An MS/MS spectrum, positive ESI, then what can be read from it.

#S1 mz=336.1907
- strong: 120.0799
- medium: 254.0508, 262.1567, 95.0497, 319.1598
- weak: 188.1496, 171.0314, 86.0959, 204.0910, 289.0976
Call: Best ion formula, uncertain: C17H26N3O4+. (p = 0.56). Elutes at 160 s.
Ranked candidates for C17H25N3O4 [M+H]+: Phe-Gly-Leu, CC(C)CC(NC(=O)CNC(=O)C(N)Cc1ccccc1)C(=O)O, p=7%; Leu-Phe-Gly, CC(C)CC(N)C(=O)NC(Cc1ccccc1)C(=O)NCC(=O)O, p=5%; something else, p=88%

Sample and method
Sample origin: Mus musculus
Instrument: impact
Study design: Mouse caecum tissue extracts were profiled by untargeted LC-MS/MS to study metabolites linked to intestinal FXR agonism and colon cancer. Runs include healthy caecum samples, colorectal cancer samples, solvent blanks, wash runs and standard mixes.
Run details: method: C18 RP-UHPLC, Bruker Maxis Impact, positive ESI; material: caecum tissue; health: healthy; extract: methanol-water (1:1)
Dataset: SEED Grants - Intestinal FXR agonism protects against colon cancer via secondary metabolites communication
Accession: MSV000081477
